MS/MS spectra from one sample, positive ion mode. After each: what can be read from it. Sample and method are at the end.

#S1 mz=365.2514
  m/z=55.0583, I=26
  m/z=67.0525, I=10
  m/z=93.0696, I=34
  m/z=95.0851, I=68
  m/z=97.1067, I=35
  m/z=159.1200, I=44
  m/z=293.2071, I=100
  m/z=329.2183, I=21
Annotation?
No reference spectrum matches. Formula: undetermined. Low-mass fragments fit 95.0851 C7H11+, 93.0696 C7H9+. Retention 1097 s.

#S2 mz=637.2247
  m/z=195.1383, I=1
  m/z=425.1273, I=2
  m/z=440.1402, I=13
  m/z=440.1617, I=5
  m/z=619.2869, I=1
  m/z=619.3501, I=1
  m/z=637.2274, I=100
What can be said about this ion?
Best ion formula, uncertain: C32H38NaO12+. Retention 1098 s.
Structure candidates for C32H38O12 [M+Na]+, most likely first: buddlenol C, COc1cc(C(O)C(CO)Oc2c(OC)cc(C3OCC4C(c5cc(OC)c(O)c(OC)c5)OCC34)cc2OC)ccc1O (0.23); COc1cc(C(O)C(CO)Oc2c(OC)cc(C3OC(c4cc(OC)c(O)c(OC)c4)C4COCC34)cc2OC)ccc1O (0.15); COc1cc(C2OCC3C(c4cc(OC)c(OC(CO)C(O)c5cccc(O)c5OC)c(OC)c4)OCC23)cc(OC)c1O (0.13); COc1ccc(C(O)C(CO)Oc2c(OC)cc(C3OCC4C(c5cc(OC)c(O)c(OC)c5)OCC34)cc2OC)cc1O (0.12); something else (0.37)

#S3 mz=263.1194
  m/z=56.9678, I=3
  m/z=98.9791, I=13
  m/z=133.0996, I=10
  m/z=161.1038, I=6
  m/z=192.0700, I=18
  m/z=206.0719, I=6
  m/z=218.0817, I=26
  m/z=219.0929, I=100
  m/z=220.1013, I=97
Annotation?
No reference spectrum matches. Ranked ion formulas (unconfirmed): C16H20ClO+, score 0.50. Retention 1099 s.

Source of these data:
Source given for the study: vinegar
MS platform: Agilent 5977B,  TripleTOF5600
Material: commercial vinegar
Title: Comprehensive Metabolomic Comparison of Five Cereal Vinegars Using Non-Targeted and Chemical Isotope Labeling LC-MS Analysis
Tags: GC-MS, LC-MS
